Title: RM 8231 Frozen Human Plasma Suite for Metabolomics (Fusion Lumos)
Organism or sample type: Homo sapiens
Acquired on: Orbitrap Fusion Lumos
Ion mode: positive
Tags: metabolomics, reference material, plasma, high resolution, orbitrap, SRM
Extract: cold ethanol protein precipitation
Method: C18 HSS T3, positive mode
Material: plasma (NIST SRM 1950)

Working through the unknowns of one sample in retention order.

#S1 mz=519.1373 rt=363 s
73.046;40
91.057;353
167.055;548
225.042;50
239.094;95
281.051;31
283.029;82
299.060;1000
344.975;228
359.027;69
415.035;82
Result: Reads as siloxane background ion. Confidence 0.95.

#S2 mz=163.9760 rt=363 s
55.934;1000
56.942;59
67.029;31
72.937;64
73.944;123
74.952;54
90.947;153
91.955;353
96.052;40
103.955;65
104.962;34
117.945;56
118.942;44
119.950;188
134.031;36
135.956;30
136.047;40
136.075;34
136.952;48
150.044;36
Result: Reads as inorganic or metal-containing ion. Confidence 0.80.

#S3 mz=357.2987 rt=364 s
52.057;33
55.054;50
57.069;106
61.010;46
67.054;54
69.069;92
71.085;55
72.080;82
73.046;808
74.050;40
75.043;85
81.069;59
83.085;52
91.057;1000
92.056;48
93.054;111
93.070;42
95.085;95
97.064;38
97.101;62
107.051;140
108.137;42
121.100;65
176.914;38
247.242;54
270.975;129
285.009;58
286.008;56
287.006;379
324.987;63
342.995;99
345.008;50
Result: Ion formula probably C21H41O4+. Some main peaks are unassigned, so the spectrum may be mixed.

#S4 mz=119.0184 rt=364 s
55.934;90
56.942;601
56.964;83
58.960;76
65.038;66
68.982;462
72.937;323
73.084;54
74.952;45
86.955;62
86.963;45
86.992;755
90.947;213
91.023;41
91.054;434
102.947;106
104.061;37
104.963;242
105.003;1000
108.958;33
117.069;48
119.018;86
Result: Likely magnesium adduct ion: MgC2H7O4+. Confidence 0.87.

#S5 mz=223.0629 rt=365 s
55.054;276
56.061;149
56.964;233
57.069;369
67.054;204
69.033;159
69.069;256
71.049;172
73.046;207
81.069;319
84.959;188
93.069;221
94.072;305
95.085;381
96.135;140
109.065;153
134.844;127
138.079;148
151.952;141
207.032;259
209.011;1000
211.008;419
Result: By mass alone: 109.065 C7H9O+, 95.085 C7H11+, 93.069 C7H9+, 81.069 C6H9+, 71.049 C4H7O+, 69.069 C5H9+, 69.033 C4H5O+, 67.054 C5H7+, 57.069 C4H9+, 55.054 C4H7+.

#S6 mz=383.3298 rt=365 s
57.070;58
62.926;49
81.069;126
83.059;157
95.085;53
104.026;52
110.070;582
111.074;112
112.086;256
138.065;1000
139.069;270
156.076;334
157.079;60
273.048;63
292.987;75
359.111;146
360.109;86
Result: Ion formula C27H43O+; adduct and structure open. A better scan would help confirm this. Some main peaks are unassigned, so the spectrum may be mixed.

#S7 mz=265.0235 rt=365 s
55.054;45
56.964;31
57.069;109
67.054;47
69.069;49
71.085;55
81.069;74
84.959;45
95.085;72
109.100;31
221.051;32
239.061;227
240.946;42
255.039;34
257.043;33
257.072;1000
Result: By mass alone: 57.069 C4H9+.

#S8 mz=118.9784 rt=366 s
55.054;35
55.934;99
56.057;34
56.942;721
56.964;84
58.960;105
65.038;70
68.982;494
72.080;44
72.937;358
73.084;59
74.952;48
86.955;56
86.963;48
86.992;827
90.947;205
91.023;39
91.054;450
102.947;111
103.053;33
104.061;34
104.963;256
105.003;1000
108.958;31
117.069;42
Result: Likely iron adduct ion: FeC2H7O2+. Confidence 0.97.
